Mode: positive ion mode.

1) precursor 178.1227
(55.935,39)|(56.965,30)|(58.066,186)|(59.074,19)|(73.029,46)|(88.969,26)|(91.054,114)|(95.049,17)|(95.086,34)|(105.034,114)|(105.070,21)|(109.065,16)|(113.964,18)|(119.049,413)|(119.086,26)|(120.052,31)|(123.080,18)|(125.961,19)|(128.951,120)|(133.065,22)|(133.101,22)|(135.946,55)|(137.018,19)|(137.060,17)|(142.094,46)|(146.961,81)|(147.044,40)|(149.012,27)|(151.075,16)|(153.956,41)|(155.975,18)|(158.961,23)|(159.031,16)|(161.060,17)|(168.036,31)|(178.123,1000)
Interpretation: C11H16NO+; most likely C11H16NO as [M]+. No structure assigned. Elutes at 1.3 min.
Structure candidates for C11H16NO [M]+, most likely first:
- 0.50 trimethyl(phenacyl)azanium, C[N+](C)(C)CC(=O)c1ccccc1
- 0.50 other
Annotated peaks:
- 178.123 precursor
- 133.101 C10H13+ (loss of CH3NO)
- 133.065 C9H9O+ (loss of C2H7N)
- 123.080 C8H11O+ (loss of C3H5N)
- 119.086 C9H11+ (loss of C2H5NO)
- 119.049 C8H7O+ (loss of C3H9N)
- 105.070 C8H9+ (loss of C3H7NO)
- 105.034 C7H5O+ (loss of C4H11N)
- 95.086 C7H11+ (loss of C4H5NO)
- 95.049 C6H7O+ (loss of C5H9N)
- 91.054 C7H7+ (loss of C4H9NO)
- 58.066 C3H8N+

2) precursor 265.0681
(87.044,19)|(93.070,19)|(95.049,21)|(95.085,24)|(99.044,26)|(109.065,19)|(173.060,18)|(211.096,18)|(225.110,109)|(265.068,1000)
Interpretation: C11H14NaO6+; most likely C11H14O6 as [M+Na]+. No structure assigned. Class: Organooxygen compounds. This ion alone may not settle the call. Elutes at 1.3 min.
Annotated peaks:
- 265.068 precursor
- 173.060 C11H9O2+ (loss of H5NaO4)
- 109.065 C7H9O+
- 99.044 C5H7O2+
- 95.085 C7H11+
- 95.049 C6H7O+
- 93.070 C7H9+
- 87.044 C4H7O2+

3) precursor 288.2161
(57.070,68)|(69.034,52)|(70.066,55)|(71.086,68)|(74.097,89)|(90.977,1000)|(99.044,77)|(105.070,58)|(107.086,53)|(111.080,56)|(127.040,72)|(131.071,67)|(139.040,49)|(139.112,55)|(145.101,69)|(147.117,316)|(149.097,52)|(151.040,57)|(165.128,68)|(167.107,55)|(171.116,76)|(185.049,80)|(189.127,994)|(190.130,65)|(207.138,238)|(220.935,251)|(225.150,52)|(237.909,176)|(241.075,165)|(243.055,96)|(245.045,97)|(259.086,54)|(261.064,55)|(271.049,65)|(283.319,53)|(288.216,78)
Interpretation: Ion formula probably C15H30NO4+. This scan alone may not settle the call. Elutes at 1.3 min.

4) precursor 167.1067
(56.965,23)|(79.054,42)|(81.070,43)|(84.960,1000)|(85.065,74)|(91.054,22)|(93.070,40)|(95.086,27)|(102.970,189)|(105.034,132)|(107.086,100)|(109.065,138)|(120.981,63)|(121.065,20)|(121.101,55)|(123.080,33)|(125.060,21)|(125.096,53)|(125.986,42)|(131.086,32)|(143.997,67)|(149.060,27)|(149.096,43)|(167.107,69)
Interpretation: C10H15O2+; most likely C10H14O2 as [M+H]+. No structure assigned. Much of the strong signal is not assigned to this ion. Elutes at 1.3 min.

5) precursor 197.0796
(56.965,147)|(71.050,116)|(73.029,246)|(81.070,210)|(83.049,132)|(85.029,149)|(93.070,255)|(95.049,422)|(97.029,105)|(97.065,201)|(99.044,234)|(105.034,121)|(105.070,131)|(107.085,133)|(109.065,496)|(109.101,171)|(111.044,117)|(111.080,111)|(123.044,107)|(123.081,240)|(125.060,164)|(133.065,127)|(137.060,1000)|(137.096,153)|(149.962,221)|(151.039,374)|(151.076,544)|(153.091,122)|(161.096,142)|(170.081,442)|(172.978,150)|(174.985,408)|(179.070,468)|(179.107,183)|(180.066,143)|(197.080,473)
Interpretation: Ion formula probably C10H13O4+. Elutes at 1.3 min.
Annotated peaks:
- 197.080 precursor
- 179.070 C10H11O3+ (loss of H2O)
- 153.091 C9H13O2+ (loss of CO2)
- 151.076 C9H11O2+ (loss of CH2O2)
- 151.039 C8H7O3+ (loss of C2H6O)
- 137.060 C8H9O2+ (loss of C2H4O2)
- 133.065 C9H9O+ (loss of CH2O2 + H2O)
- 125.060 C7H9O2+ (loss of C3H4O2)
- 123.081 C8H11O+ (loss of C2H2O3)
- 123.044 C7H7O2+ (loss of C3H6O2)
- 111.080 C7H11O+ (loss of C3H2O3)
- 111.044 C6H7O2+ (loss of C4H6O2)
- 109.101 C8H13+ (loss of C2O4)
- 109.065 C7H9O+ (loss of C3H4O3)
- 107.085 C8H11+ (loss of C2H2O4)
- 105.070 C8H9+ (loss of C2H4O4)
- 105.034 C7H5O+ (loss of C3H8O3)
- 99.044 C5H7O2+ (loss of C5H6O2)
- 97.065 C6H9O+
- 97.029 C5H5O2+
- 95.049 C6H7O+
- 93.070 C7H9+
- 85.029 C4H5O2+
- 83.049 C5H7O+
- 81.070 C6H9+
- 73.029 C3H5O2+
- 71.050 C4H7O+

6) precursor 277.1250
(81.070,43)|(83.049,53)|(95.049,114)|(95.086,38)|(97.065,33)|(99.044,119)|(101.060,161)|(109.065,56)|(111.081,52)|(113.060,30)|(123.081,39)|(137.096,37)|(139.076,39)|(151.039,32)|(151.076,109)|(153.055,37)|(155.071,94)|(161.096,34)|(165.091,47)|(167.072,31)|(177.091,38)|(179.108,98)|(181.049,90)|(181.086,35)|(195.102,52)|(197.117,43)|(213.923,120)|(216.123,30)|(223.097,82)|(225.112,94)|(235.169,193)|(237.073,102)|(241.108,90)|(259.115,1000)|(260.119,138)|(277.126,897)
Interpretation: C10H22NaO7+; most likely C10H22O7 as [M+Na]+. No structure assigned. This scan alone may not settle the call. Elutes at 1.3 min.
Annotated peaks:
- 277.126 precursor
- 259.115 C10H20NaO6+ (loss of H2O)
- 155.071 C8H11O3+
- 151.076 C9H11O2+
- 111.081 C7H11O+
- 109.065 C7H9O+
- 101.060 C5H9O2+
- 99.044 C5H7O2+
- 95.049 C6H7O+
- 83.049 C5H7O+
- 81.070 C6H9+

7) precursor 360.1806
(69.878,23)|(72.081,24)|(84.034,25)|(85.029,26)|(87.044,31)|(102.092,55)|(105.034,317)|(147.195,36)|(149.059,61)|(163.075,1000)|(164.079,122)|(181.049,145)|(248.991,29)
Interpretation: [M+NH4]+ of C20H22O5; best candidate, uncertain: Di(propylene glycol) dibenzoate, CC(COCC(C)OC(=O)c1ccccc1)OC(=O)c1ccccc1. Elutes at 1.3 min.
Structure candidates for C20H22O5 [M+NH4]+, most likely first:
- 0.61 Di(propylene glycol) dibenzoate, CC(COCC(C)OC(=O)c1ccccc1)OC(=O)c1ccccc1
- 0.14 2-(2-benzoyloxypropoxy)propyl benzoate, CC(COC(=O)c1ccccc1)OCC(C)OC(=O)c1ccccc1
- 0.06 2-(1-benzoyloxypropan-2-yloxy)propyl benzoate, CC(COC(=O)c1ccccc1)OC(C)COC(=O)c1ccccc1
- 0.04 3-(3-benzoyloxypropoxy)propyl benzoate, O=C(OCCCOCCCOC(=O)c1ccccc1)c1ccccc1
- 0.15 other
Annotated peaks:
- 181.049 C9H9O4+
- 163.075 C10H11O2+
- 149.059 C9H9O2+
- 105.034 C7H5O+

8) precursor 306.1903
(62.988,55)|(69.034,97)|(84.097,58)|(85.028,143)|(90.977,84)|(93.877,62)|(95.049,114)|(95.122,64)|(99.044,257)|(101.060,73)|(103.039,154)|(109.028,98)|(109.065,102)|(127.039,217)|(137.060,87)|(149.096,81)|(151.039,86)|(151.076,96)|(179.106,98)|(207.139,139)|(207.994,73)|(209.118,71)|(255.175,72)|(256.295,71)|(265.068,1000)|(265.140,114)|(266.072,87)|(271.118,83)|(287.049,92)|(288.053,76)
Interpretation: C14H28NO6+; most likely C14H24O6 as [M+NH4]+. No structure assigned. This scan alone may not settle the call. Elutes at 1.3 min.
Annotated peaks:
- 209.118 C12H17O3+ (loss of C2H11NO3)
- 207.139 C13H19O2+ (loss of CH9NO4)
- 179.106 C11H15O2+
- 151.076 C9H11O2+
- 151.039 C8H7O3+
- 149.096 C10H13O+
- 137.060 C8H9O2+
- 127.039 C6H7O3+
- 109.065 C7H9O+
- 109.028 C6H5O2+
- 103.039 C4H7O3+
- 101.060 C5H9O2+
- 99.044 C5H7O2+
- 95.049 C6H7O+
- 85.028 C4H5O2+
- 69.034 C4H5O+

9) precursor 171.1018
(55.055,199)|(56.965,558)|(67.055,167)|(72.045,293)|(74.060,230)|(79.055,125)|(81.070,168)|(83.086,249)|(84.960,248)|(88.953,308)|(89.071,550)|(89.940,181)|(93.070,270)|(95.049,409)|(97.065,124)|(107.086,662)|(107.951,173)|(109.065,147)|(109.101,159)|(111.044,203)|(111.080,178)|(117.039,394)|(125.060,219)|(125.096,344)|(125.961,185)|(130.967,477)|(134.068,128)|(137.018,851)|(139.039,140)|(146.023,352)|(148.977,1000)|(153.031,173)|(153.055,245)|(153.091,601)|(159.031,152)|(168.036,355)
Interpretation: Composition C9H15O3+; not identified further. This scan alone may not settle the call. Much of the strong signal is not assigned to this ion. Elutes at 1.3 min.

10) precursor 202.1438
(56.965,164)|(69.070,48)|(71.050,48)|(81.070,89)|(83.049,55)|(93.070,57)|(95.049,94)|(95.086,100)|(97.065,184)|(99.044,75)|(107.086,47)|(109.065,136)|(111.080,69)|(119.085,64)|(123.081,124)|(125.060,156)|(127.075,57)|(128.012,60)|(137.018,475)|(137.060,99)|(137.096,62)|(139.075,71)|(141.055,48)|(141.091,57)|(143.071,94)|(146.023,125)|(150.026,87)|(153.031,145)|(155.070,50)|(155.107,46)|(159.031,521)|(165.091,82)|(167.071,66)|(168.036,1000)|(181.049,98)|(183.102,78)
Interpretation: C10H20NO3+; most likely C10H16O3 as [M+NH4]+. No structure assigned. Much of the strong signal is not assigned to this ion. Elutes at 1.3 min.

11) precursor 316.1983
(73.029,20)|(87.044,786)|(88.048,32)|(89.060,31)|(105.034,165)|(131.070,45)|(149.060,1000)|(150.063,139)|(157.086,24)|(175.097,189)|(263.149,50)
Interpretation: Low-mass fragments fit 87.044 C4H7O2+. Elutes at 1.3 min.

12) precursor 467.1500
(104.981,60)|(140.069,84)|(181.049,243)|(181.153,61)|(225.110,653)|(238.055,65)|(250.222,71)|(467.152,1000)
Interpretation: Ion formula probably C20H28NaO11+. This scan alone may not settle the call. Elutes at 1.3 min.
Annotated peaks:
- 467.152 precursor
- 225.110 C10H18NaO4+
- 181.049 C9H9O4+
- 104.981 C2HO5+

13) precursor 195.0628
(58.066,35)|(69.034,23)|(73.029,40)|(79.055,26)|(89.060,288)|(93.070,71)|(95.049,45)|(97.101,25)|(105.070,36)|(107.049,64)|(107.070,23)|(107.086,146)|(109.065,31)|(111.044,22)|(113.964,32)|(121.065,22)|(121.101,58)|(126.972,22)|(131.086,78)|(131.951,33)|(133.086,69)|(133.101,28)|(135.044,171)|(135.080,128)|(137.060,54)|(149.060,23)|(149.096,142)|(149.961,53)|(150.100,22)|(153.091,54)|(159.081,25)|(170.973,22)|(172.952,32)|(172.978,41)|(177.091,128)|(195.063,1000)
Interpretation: Ion formula probably C8H12NaO4+. This scan alone may not settle the call. Elutes at 1.4 min.
Annotated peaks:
- 195.063 precursor
- 137.060 C8H9O2+ (loss of H3NaO2)
- 135.044 C8H7O2+ (loss of H5NaO2)
- 121.065 C8H9O+ (loss of H3NaO3)
- 111.044 C6H7O2+ (loss of C2H5NaO2)
- 109.065 C7H9O+ (loss of CH3NaO3)
- 107.070 C4H11O3+ (loss of C4HNaO)
- 107.049 C7H7O+ (loss of CH5NaO3)
- 95.049 C6H7O+
- 93.070 C7H9+
- 89.060 C4H9O2+
- 79.055 C6H7+
- 73.029 C3H5O2+
- 69.034 C4H5O+

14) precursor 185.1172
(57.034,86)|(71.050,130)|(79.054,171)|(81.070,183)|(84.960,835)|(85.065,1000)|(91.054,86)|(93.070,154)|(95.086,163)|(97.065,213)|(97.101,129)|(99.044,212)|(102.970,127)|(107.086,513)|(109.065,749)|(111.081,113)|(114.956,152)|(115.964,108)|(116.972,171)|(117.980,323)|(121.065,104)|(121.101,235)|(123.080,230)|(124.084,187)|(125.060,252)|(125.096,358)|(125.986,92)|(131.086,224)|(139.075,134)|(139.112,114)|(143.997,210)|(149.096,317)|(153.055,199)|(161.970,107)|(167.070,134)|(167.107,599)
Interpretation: C10H17O3+; most likely C10H16O3 as [M+H]+. No structure assigned. Elutes at 1.4 min.
Annotated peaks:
- 167.107 C10H15O2+ (loss of H2O)
- 149.096 C10H13O+ (loss of 2 H2O)
- 139.112 C9H15O+ (loss of CH2O2)
- 139.075 C8H11O2+ (loss of C2H6O)
- 131.086 C10H11+ (loss of 3 H2O)
- 125.096 C8H13O+ (loss of C2H4O2)
- 125.060 C7H9O2+ (loss of C3H8O)
- 123.080 C8H11O+ (loss of C2H6O2)
- 121.101 C9H13+ (loss of CH2O2 + H2O)
- 121.065 C8H9O+ (loss of C2H8O2)
- 111.081 C7H11O+ (loss of C3H6O2)
- 109.065 C7H9O+ (loss of C3H8O2)
- 107.086 C8H11+ (loss of C2H6O3)
- 99.044 C5H7O2+ (loss of C5H10O)
- 97.101 C7H13+ (loss of C3H4O3)
- 97.065 C6H9O+ (loss of C4H8O2)
- 95.086 C7H11+ (loss of C3H6O3)
- 93.070 C7H9+ (loss of C3H8O3)
- 91.054 C7H7+ (loss of C3H10O3)
- 85.065 C5H9O+
- 81.070 C6H9+
- 79.054 C6H7+
- 71.050 C4H7O+
- 57.034 C3H5O+

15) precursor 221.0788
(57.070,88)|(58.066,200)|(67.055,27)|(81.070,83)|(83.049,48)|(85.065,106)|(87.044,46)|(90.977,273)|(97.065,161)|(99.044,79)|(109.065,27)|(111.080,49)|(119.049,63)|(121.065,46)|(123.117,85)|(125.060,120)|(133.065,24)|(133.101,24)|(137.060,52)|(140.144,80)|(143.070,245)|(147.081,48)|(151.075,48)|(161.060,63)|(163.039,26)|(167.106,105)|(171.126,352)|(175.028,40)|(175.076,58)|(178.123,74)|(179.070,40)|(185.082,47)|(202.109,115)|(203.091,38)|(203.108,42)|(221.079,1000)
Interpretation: Ion formula probably C10H14NaO4+. This scan alone may not settle the call. Elutes at 1.4 min.

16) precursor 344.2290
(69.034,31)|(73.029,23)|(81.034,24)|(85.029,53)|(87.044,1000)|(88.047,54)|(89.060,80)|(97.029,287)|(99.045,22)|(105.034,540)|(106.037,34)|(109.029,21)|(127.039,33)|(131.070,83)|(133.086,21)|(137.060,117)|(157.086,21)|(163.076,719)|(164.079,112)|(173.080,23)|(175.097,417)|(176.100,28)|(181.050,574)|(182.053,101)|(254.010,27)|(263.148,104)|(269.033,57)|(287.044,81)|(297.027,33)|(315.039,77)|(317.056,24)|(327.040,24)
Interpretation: [M+NH4]+ of C14H30O8; best candidate, uncertain: heptaethylene glycol, OCCOCCOCCOCCOCCOCCOCCO. Elutes at 1.4 min.
Structure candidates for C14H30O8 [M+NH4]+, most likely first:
- 0.69 heptaethylene glycol, OCCOCCOCCOCCOCCOCCOCCO
- 0.31 other
Annotated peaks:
- 263.148 C12H23O6+ (loss of C2H11NO2)
- 175.097 C8H15O4+
- 163.076 C10H11O2+
- 137.060 C8H9O2+
- 131.070 C6H11O3+
- 105.034 C7H5O+
- 97.029 C5H5O2+
- 89.060 C4H9O2+
- 87.044 C4H7O2+
- 85.029 C4H5O2+

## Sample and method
Organism or sample type: Homo sapiens
Mass spectrometer: Q Exactive
Sample metadata: material: arm skin swab; extract: ethanol-water (9:1); time: day 7; method: C18 reverse phase, positive ESI, Q Exactive
Tags: SEED, untargeted metabolomics, fecal
Accession: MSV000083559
